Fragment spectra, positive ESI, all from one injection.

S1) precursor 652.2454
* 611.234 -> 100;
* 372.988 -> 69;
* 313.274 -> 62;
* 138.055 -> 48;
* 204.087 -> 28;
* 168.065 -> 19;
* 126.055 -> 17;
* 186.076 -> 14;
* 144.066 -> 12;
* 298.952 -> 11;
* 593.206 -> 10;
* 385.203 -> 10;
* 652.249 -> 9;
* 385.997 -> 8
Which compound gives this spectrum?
By mass alone: 168.065 C8H10NO3+, 144.066 C6H10NO3+, 138.055 C7H8NO2+, 126.055 C6H8NO2+. Formula: undetermined. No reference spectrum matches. It comes off at 8.5 min.

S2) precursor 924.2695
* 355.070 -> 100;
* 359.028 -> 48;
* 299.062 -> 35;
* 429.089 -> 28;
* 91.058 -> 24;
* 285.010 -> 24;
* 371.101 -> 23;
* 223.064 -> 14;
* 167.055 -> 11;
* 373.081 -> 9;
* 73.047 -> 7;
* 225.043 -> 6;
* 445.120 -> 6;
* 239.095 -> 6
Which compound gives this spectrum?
Likely siloxane background ion. Estimated probability 0.95. It comes off at 8.3 min.

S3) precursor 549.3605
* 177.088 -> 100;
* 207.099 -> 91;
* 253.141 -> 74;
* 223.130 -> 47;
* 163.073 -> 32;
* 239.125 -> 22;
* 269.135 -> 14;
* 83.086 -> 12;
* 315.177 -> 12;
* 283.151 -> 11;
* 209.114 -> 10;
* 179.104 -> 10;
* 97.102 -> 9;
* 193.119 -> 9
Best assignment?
By mass alone: 97.102 C7H13+, 83.086 C6H11+. Formula: undetermined. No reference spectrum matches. It comes off at 8.4 min.

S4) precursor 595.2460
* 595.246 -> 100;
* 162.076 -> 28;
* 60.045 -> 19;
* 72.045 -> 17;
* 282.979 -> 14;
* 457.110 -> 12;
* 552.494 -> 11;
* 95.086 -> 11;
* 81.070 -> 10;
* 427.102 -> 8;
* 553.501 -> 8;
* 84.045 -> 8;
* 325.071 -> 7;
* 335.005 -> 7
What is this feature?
By mass alone: 162.076 C6H12NO4+, 95.086 C7H11+, 84.045 C4H6NO+, 81.070 C6H9+. Possible markers: 84.045 (glutamate or glutamine fragment). Formula: undetermined. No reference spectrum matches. It comes off at 8.5 min.

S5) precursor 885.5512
* 607.255 -> 100 "C35H35N4O6+";
* 547.234 -> 69 "C33H31N4O4+";
* 885.551 -> 68 "precursor";
* 606.246 -> 22 "C35H34N4O6+•";
* 857.557 -> 12 "C54H73N4O5+ loss of CO";
* 579.260 -> 8 "C34H35N4O5+";
* 575.227 -> 2
What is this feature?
Tentatively Pheophytin-b, C=Cc1c(C)c2cc3nc(c4c5[nH]c(cc6nc(cc1[nH]2)C(C=O)=C6CC)c(C)c5C(=O)C4C(=O)OC)C(CCC(=O)OCC=C(C)CCCC(C)CCCC(C)CCCC(C)C)C3C or a related isomer (C55H72N4O6, [M+H]+). Class: Tetrapyrroles and derivatives. Estimated probability 0.67. It comes off at 8.2 min.
Structure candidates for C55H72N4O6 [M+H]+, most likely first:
- Pheophytin-b, C=Cc1c(C)c2cc3nc(c4c5[nH]c(cc6nc(cc1[nH]2)C(C=O)=C6CC)c(C)c5C(=O)C4C(=O)OC)C(CCC(=O)OCC=C(C)CCCC(C)CCCC(C)CCCC(C)C)C3C (67%)
- not listed (33%)

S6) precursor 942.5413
* 423.362 -> 100 "C30H47O+";
* 85.029 -> 66 "C4H5O2+";
* 129.055 -> 62 "C6H9O3+";
* 147.065 -> 37 "C6H11O4+";
* 141.018 -> 27 "C6H5O4+";
* 111.044 -> 26 "C6H7O2+";
* 71.050 -> 20 "C4H7O+";
* 163.060 -> 18 "C6H11O5+";
* 177.164 -> 16 "C13H21+";
* 145.049 -> 16 "C6H9O4+";
* 159.029 -> 15 "C6H7O5+";
* 245.190 -> 15 "C17H25O+";
* 137.133 -> 14 "C10H17+";
* 305.086 -> 14 "C12H17O9+"
What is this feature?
Tentatively CC1OC(OC2C(OC3C(OC4CCC5(C)C(CCC6(C)C5CC=C5C7CC(C)(C)CC(=O)C7(C)CCC56C)C4(C)C)OC(C(=O)O)C(O)C3O)OC(CO)C(O)C2O)C(O)C(O)C1O or a related isomer (C48H76O17, [M+NH4]+). Class: Organooxygen compounds. Estimated probability 0.52. It comes off at 7.3 min.
Structure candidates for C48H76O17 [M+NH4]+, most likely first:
- CC1OC(OC2C(OC3C(OC4CCC5(C)C(CCC6(C)C5CC=C5C7CC(C)(C)CC(=O)C7(C)CCC56C)C4(C)C)OC(C(=O)O)C(O)C3O)OC(CO)C(O)C2O)C(O)C(O)C1O (35%)
- not listed (65%)

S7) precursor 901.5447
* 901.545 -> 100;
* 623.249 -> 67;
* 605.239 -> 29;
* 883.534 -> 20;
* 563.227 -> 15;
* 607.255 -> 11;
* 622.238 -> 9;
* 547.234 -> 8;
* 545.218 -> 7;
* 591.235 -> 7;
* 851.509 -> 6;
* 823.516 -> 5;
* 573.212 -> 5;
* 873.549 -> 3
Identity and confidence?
Tentative composition C55H73N4O7+. It comes off at 8.3 min.

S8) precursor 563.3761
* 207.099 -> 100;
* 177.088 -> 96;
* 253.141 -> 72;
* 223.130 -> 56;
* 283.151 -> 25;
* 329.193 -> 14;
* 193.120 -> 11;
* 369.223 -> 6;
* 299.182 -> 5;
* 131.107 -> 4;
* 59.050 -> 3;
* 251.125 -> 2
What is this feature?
Formula: undetermined. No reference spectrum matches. It comes off at 8.4 min.

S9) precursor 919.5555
* 641.260 -> 100 "C35H37N4O8+";
* 919.558 -> 69 "precursor";
* 581.239 -> 44 "C33H33N4O6+";
* 623.249 -> 41 "C35H35N4O7+";
* 901.544 -> 29;
* 385.103 -> 26 "C19H17N2O7+";
* 591.262 -> 23;
* 609.232 -> 23;
* 640.249 -> 20;
* 607.254 -> 20;
* 367.092 -> 18;
* 575.268 -> 14;
* 605.236 -> 12;
* 537.247 -> 12
Best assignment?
C55H75N4O8+; most likely C55H74N4O8 as [M+H]+. No structure assigned. Class: Tetrapyrroles and derivatives. Estimated probability 0.88. It comes off at 8.0 min.

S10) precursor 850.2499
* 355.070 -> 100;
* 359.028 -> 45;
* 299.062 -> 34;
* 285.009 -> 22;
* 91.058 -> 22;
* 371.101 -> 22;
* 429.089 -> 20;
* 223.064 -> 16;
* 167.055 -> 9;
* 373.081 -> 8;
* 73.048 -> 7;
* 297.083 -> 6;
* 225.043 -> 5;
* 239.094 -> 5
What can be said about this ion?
Likely siloxane background ion. Estimated probability 0.95. It comes off at 8.3 min.

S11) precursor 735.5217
* 223.130 -> 100;
* 177.088 -> 73;
* 193.120 -> 70;
* 207.099 -> 21;
* 253.141 -> 20;
* 269.172 -> 13 "C13H26NaO4+";
* 239.161 -> 8 "C12H24NaO3+";
* 131.107 -> 6 "C7H15O2+";
* 59.050 -> 5 "C3H7O+";
* 209.151 -> 3;
* 267.156 -> 3;
* 339.214 -> 3;
* 309.204 -> 3
What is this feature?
C37H76NaO12+; most likely C37H76O12 as [M+Na]+. No structure assigned. Another ion of the same compound would help confirm this. Estimated probability 0.74. It comes off at 8.3 min.

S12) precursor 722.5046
* 89.060 -> 100 "C4H9O2+";
* 133.086 -> 87 "C6H13O3+";
* 291.232 -> 43 "C19H31O2+";
* 71.086 -> 31 "C5H11+";
* 177.112 -> 27 "C8H17O4+";
* 247.205 -> 23 "C17H27O+";
* 85.102 -> 22 "C6H13+";
* 87.045 -> 19 "C4H7O2+";
* 184.073 -> 14 "C9H12O4+•";
* 131.070 -> 14 "C6H11O3+";
* 57.071 -> 12 "C4H9+";
* 165.091 -> 10 "C10H13O2+";
* 722.495 -> 9;
* 175.097 -> 8 "C8H15O4+"
Annotation?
Tentatively CCCCCCCCCc1ccc(OCCOCCOCCOCCOCCOCCOCCOCCOCCOCCOCCO)cc1 or a related isomer (C37H68O12, [M+NH4]+). Class: Phenol ethers. Estimated probability 0.52. It comes off at 8.5 min.
Structure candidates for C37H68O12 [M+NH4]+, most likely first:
- CCCCCCCCCc1ccc(OCCOCCOCCOCCOCCOCCOCCOCCOCCOCCOCCO)cc1 (37%)
- CCCCCCC(C)(C)c1ccc(OCCOCCOCCOCCOCCOCCOCCOCCOCCOCCOCCO)cc1 (11%)
- CCC(C)CCC(CC)c1ccc(OCCOCCOCCOCCOCCOCCOCCOCCOCCOCCOCCO)cc1 (6%)
- not listed (46%)

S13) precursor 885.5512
* 607.255 -> 100 "C35H35N4O6+";
* 547.234 -> 97 "C33H31N4O4+";
* 606.247 -> 24 "C35H34N4O6+•";
* 885.551 -> 15 "precursor";
* 579.260 -> 11 "C34H35N4O5+";
* 857.556 -> 4 "C54H73N4O5+ loss of CO";
* 575.228 -> 2
What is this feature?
Tentatively Pheophytin-b, C=Cc1c(C)c2cc3nc(c4c5[nH]c(cc6nc(cc1[nH]2)C(C=O)=C6CC)c(C)c5C(=O)C4C(=O)OC)C(CCC(=O)OCC=C(C)CCCC(C)CCCC(C)CCCC(C)C)C3C or a related isomer (C55H72N4O6, [M+H]+). Class: Tetrapyrroles and derivatives. Estimated probability 0.67. It comes off at 7.8 min.
Structure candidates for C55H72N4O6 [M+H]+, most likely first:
- Pheophytin-b, C=Cc1c(C)c2cc3nc(c4c5[nH]c(cc6nc(cc1[nH]2)C(C=O)=C6CC)c(C)c5C(=O)C4C(=O)OC)C(CCC(=O)OCC=C(C)CCCC(C)CCCC(C)CCCC(C)C)C3C (67%)
- not listed (33%)

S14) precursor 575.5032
* 575.504 -> 100 "precursor";
* 95.086 -> 36 "C7H11+";
* 81.070 -> 33 "C6H9+";
* 83.086 -> 24 "C6H11+";
* 109.102 -> 22 "C8H13+";
* 57.071 -> 21 "C4H9+";
* 71.086 -> 20 "C5H11+";
* 67.055 -> 20 "C5H7+";
* 97.102 -> 17 "C7H13+";
* 69.071 -> 17 "C5H9+";
* 123.117 -> 14 "C9H15+";
* 85.102 -> 13 "C6H13+";
* 121.101 -> 10 "C9H13+";
* 263.237 -> 9 "C18H31O+"
What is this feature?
C37H67O4+; most likely C37H68O5 as [M+H-H2O]+. No structure assigned. Estimated probability 0.75. It comes off at 8.5 min.

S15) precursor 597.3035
* 337.273 -> 100 "C21H37O3+";
* 155.010 -> 21 "C3H8O5P+";
* 95.086 -> 10 "C7H11+";
* 81.070 -> 10 "C6H9+";
* 263.236 -> 9 "C18H31O+";
* 109.101 -> 6 "C8H13+";
* 121.101 -> 6 "C9H13+";
* 67.055 -> 5 "C5H7+";
* 98.984 -> 5 "H4O4P+";
* 317.066 -> 5 "C16H13O7+";
* 69.070 -> 4 "C5H9+";
* 245.226 -> 4 "C18H29+";
* 137.133 -> 4;
* 337.065 -> 4
Which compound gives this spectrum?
Probably LPI 18:2, C27H49O12P, as [M+H]+. Estimated probability 0.89. It comes off at 7.2 min.

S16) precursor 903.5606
* 625.265 -> 100 "C35H37N4O7+";
* 565.244 -> 48 "C33H33N4O5+";
* 903.560 -> 47 "precursor";
* 538.257 -> 45 "C32H34N4O4+•";
* 537.250 -> 43 "C32H33N4O4+";
* 607.254 -> 37;
* 885.552 -> 21 "C55H73N4O6+ loss of H2O";
* 503.244 -> 19;
* 581.276 -> 16 "C34H37N4O5+";
* 624.256 -> 15;
* 521.254 -> 12;
* 591.261 -> 10 "C35H35N4O5+";
* 547.232 -> 10;
* 606.246 -> 9
Best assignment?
Tentatively C=Cc1c(C)c2cc3nc(c4c5nc(cc6[nH]c(cc1[nH]2)c(C)c6CC)C(C)=C5C(=O)OC4(O)C(=O)OC)C(CCC(=O)OCC=C(C)CCCC(C)CCCC(C)CCCC(C)C)C3C or a related isomer (C55H74N4O7, [M+H]+). Class: Tetrapyrroles and derivatives. Estimated probability 0.62. It comes off at 8.1 min.
Structure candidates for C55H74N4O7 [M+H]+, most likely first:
- C=Cc1c(C)c2cc3nc(c4c5nc(cc6[nH]c(cc1[nH]2)c(C)c6CC)C(C)=C5C(=O)OC4(O)C(=O)OC)C(CCC(=O)OCC=C(C)CCCC(C)CCCC(C)CCCC(C)C)C3C (62%)
- not listed (38%)

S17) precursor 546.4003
* 292.263 -> 100 "C19H34NO+";
* 250.253 -> 30 "C17H32N+";
* 456.332 -> 27 "C25H46NO6+ loss of C4H10O2";
* 454.315 -> 15;
* 546.401 -> 14 "precursor";
* 310.274 -> 12 "C19H36NO2+";
* 366.336 -> 9 "C23H44NO2+ loss of C6H12O6";
* 472.325 -> 8;
* 89.060 -> 7;
* 294.279 -> 6 "C19H36NO+";
* 274.253 -> 5 "C19H32N+";
* 95.086 -> 4;
* 127.039 -> 3;
* 133.086 -> 3
Best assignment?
Composition C29H56NO8+; not identified further. Class: Phenol ethers. This scan alone may not settle the call. Estimated probability 0.91. It comes off at 7.4 min.

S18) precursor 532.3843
* 370.331 -> 100 "C22H44NO3+ loss of C6H10O5";
* 60.045 -> 56 "C2H6NO+";
* 532.384 -> 54 "precursor";
* 298.274 -> 50 "C18H36NO2+";
* 116.107 -> 39 "C6H14NO+";
* 280.263 -> 33 "C18H34NO+";
* 460.327 -> 14 "C24H46NO7+ loss of C4H8O";
* 222.097 -> 12 "C8H16NO6+";
* 85.029 -> 11 "C4H5O2+";
* 278.160 -> 7 "C12H24NO6+";
* 352.321 -> 5 "C22H42NO2+ loss of C6H12O6";
* 262.253 -> 5 "C18H32N+";
* 127.039 -> 5 "C6H7O3+";
* 145.050 -> 5 "C6H9O4+"
What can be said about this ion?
Tentative composition C28H54NO8+. Estimated probability 0.81. It comes off at 7.5 min.

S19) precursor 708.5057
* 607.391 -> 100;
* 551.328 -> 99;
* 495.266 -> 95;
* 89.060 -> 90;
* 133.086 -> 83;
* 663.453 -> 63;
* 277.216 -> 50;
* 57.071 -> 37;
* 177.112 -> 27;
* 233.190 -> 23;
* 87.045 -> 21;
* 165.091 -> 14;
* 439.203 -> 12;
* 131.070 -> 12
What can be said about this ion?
By mass alone: 165.091 C10H13O2+, 133.086 C6H13O3+, 131.070 C6H11O3+, 89.060 C4H9O2+, 87.045 C4H7O2+. Possible markers: 133.086 (polyethylene glycol unit), 89.060 (polyethylene glycol unit). Formula: undetermined. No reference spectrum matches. It comes off at 8.1 min.

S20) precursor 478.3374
* 316.284 -> 100 "C18H38NO3+ loss of C6H10O5";
* 478.338 -> 36 "precursor";
* 60.045 -> 29 "C2H6NO+";
* 298.274 -> 16 "C18H36NO2+ loss of C6H12O6";
* 280.263 -> 11 "C18H34NO+ loss of C6H14O7";
* 224.113 -> 6 "C8H18NO6+";
* 358.295 -> 5 "C20H40NO4+ loss of C4H8O4";
* 460.326 -> 4;
* 206.102 -> 4;
* 85.029 -> 4;
* 102.055 -> 3;
* 442.316 -> 3;
* 340.285 -> 2;
* 104.071 -> 2
Identity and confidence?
A weak lead: HexCer 18:0;O2, C24H47NO8, [M+H]+. Estimated probability 0.62. It comes off at 6.8 min.

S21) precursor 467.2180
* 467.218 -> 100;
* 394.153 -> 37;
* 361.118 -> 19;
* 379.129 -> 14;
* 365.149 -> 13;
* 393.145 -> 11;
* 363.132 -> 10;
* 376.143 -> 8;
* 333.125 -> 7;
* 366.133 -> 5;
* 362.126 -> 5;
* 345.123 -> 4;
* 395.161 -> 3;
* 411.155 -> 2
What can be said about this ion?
Tentative formulas, best first: C26H31N2O6+ (score 0.20, explains 73%). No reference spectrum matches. It comes off at 7.1 min.

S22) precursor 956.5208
* 423.362 -> 100 "C30H47O+";
* 141.018 -> 82 "C6H5O4+";
* 85.029 -> 45 "C4H5O2+";
* 159.029 -> 43 "C6H7O5+";
* 137.132 -> 25 "C10H17+";
* 129.055 -> 22 "C6H9O3+";
* 177.163 -> 19 "C13H21+";
* 405.350 -> 17;
* 245.190 -> 16 "C17H25O+";
* 177.039 -> 16 "C6H9O6+";
* 111.044 -> 15 "C6H7O2+";
* 317.050 -> 15 "C12H13O10+";
* 353.071 -> 12;
* 219.174 -> 10 "C15H23O+"
Which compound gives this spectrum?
Tentatively CC1OC(OC2C(OC3C(OC4CCC5(C)C(CCC6(C)C5C=CC5=C7CC(C)(C)CC(O)C7(C)CCC56C)C4(C)C)OC(C(=O)O)C(O)C3O)OC(C(=O)O)C(O)C2O)C(O)C(O)C1O or a related isomer (C48H74O18, [M+NH4]+). Class: Prenol lipids. Estimated probability 0.51. It comes off at 7.3 min.
Structure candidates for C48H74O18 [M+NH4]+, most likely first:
- CC1OC(OC2C(OC3C(OC4CCC5(C)C(CCC6(C)C5C=CC5=C7CC(C)(C)CC(O)C7(C)CCC56C)C4(C)C)OC(C(=O)O)C(O)C3O)OC(C(=O)O)C(O)C2O)C(O)C(O)C1O (14%)
- CC1OC(OC2C(OC3C(OC4CCC5(C)C(CCC6(C)C5C=CC5=C7CC(C)(C)C(O)CC7(C)CCC56C)C4(C)C)OC(C(=O)O)C(O)C3O)OC(C(=O)O)C(O)C2O)C(O)C(O)C1O (7%)
- not listed (79%)

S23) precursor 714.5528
* 262.253 -> 100 "C18H32N+";
* 516.477 -> 22 "C34H62NO2+ loss of C6H14O7";
* 573.488 -> 15 "C37H65O4+ loss of C3H11NO5";
* 534.488 -> 12 "C34H64NO3+ loss of C6H12O6";
* 280.263 -> 8 "C18H34NO+";
* 272.258 -> 7 "C16H34NO2+";
* 250.253 -> 7 "C17H32N+";
* 304.263 -> 6 "C20H34NO+";
* 518.493 -> 5 "C34H64NO2+ loss of C6H12O7";
* 504.478 -> 5 "C33H62NO2+";
* 233.227 -> 4 "C17H29+";
* 245.227 -> 4 "C18H29+";
* 81.070 -> 4 "C6H9+";
* 121.101 -> 4
Which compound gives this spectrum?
A weak lead: HexCer 34:2;O3, C40H75NO9, [M+H]+. Estimated probability 0.63. It comes off at 7.9 min.

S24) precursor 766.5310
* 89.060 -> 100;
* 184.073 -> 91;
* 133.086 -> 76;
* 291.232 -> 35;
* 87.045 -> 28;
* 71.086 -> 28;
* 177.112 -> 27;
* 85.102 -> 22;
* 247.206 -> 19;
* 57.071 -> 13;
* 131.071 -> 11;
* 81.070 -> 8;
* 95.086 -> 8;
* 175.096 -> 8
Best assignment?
By mass alone: 133.086 C6H13O3+, 131.071 C6H11O3+, 95.086 C7H11+, 89.060 C4H9O2+, 87.045 C4H7O2+, 85.102 C6H13+, 81.070 C6H9+. Possible markers: 133.086 (polyethylene glycol unit), 89.060 (polyethylene glycol unit). Formula: undetermined. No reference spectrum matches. It comes off at 8.4 min.

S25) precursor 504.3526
* 342.300 -> 100 "C20H40NO3+ loss of C6H10O5";
* 88.076 -> 51;
* 504.353 -> 41 "precursor";
* 60.045 -> 28;
* 298.274 -> 28 "C18H36NO2+";
* 280.264 -> 18 "C18H34NO+";
* 85.029 -> 10 "C4H5O2+";
* 250.128 -> 8 "C10H20NO6+";
* 324.289 -> 5 "C20H38NO2+ loss of C6H12O6";
* 460.326 -> 5;
* 222.097 -> 5 "C8H16NO6+";
* 127.039 -> 4 "C6H7O3+";
* 145.049 -> 4;
* 486.344 -> 3
Annotation?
Tentative composition C26H50NO8+. The call may need more than this one scan. Estimated probability 0.61. It comes off at 7.3 min.

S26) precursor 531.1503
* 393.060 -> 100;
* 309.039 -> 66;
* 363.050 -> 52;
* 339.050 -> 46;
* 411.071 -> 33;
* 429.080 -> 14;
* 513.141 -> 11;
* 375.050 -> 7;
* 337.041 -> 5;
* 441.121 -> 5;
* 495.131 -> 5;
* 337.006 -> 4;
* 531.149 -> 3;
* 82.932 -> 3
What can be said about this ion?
Mass differences fit H2O to 513.141. Tentative formulas, best first: C27H23N4O8+ (score 0.32, explains 76%). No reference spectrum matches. It comes off at 7.1 min.

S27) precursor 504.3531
* 292.263 -> 100 "C19H34NO+";
* 504.353 -> 39 "precursor";
* 324.290 -> 22 "C20H38NO2+ loss of C6H12O6";
* 310.274 -> 18 "C19H36NO2+ loss of C7H14O6";
* 250.252 -> 13 "C17H32N+";
* 85.029 -> 6 "C4H5O2+";
* 472.327 -> 5 "C25H46NO7+ loss of CH4O";
* 454.317 -> 5 "C25H44NO6+ loss of CH6O2";
* 486.344 -> 4;
* 342.300 -> 4;
* 74.061 -> 3;
* 274.253 -> 3;
* 127.039 -> 3
Which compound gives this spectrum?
Probably HexCer 20:1;O2, C26H49NO8, as [M+H]+. Estimated probability 0.76. It comes off at 6.8 min.

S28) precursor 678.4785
* 89.060 -> 100 "C4H9O2+";
* 133.086 -> 89 "C6H13O3+";
* 291.232 -> 47 "C19H31O2+";
* 71.086 -> 28 "C5H11+";
* 247.205 -> 27 "C17H27O+";
* 177.112 -> 26 "C8H17O4+";
* 85.102 -> 19 "C6H13+";
* 87.045 -> 19 "C4H7O2+";
* 57.071 -> 12 "C4H9+";
* 165.091 -> 12 "C10H13O2+";
* 131.070 -> 10 "C6H11O3+";
* 121.065 -> 9 "C8H9O+";
* 147.080 -> 8 "C10H11O+";
* 661.452 -> 8 "C35H65O11+ loss of NH3"
What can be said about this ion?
Tentatively CCCCCCCCCc1ccc(OCCOCCOCCOCCOCCOCCOCCOCCOCCOCCO)cc1 or a related isomer (C35H64O11, [M+NH4]+). Class: Phenol ethers. Estimated probability 0.52. It comes off at 8.4 min.
Structure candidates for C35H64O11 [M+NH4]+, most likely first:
- CCCCCCCCCc1ccc(OCCOCCOCCOCCOCCOCCOCCOCCOCCOCCO)cc1 (18%)
- CCCCCCC(C)(C)c1ccc(OCCOCCOCCOCCOCCOCCOCCOCCOCCOCCO)cc1 (14%)
- CC(C)CC(C)CC(C)c1ccc(OCCOCCOCCOCCOCCOCCOCCOCCOCCOCCO)cc1 (6%)
- not listed (62%)

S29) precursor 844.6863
* 664.623 -> 100 "C42H82NO4+ loss of C6H12O6";
* 280.263 -> 35 "C18H34NO+";
* 262.253 -> 28 "C18H32N+";
* 60.045 -> 27 "C2H6NO+";
* 682.635 -> 24 "C42H84NO5+ loss of C6H10O5";
* 646.612 -> 20;
* 298.274 -> 15 "C18H36NO2+";
* 263.237 -> 8 "C18H31O+";
* 384.385 -> 8 "C24H50NO2+";
* 245.226 -> 6 "C18H29+";
* 566.247 -> 6;
* 81.071 -> 4 "C6H9+";
* 628.599 -> 4;
* 95.086 -> 4
Annotation?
A weak lead: HexCer 42:1;O4, C48H93NO10, [M+H]+. Estimated probability 0.62. It comes off at 8.1 min.

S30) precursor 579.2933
* 155.010 -> 100 "C3H8O5P+";
* 337.274 -> 72 "C21H37O3+";
* 263.237 -> 31 "C18H31O+";
* 95.086 -> 19 "C7H11+";
* 245.226 -> 18 "C18H29+";
* 81.070 -> 15 "C6H9+";
* 98.985 -> 12 "H4O4P+";
* 109.102 -> 12 "C8H13+";
* 317.063 -> 11 "C9H18O10P+";
* 121.101 -> 9 "C9H13+";
* 67.055 -> 8 "C5H7+";
* 123.117 -> 7 "C9H15+";
* 151.148 -> 6 "C11H19+";
* 69.071 -> 6 "C5H9+"
Identity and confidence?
Tentative composition C27H48O11P+. Class: Glycerophospholipids. Estimated probability 0.81. It comes off at 7.2 min.

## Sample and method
Organism: Erythrina herbacea
MS platform: Orbitrap Fusion
Setting: botanical garden, adult live plants
Study: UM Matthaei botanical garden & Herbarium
Tags: Plant peptides
MassIVE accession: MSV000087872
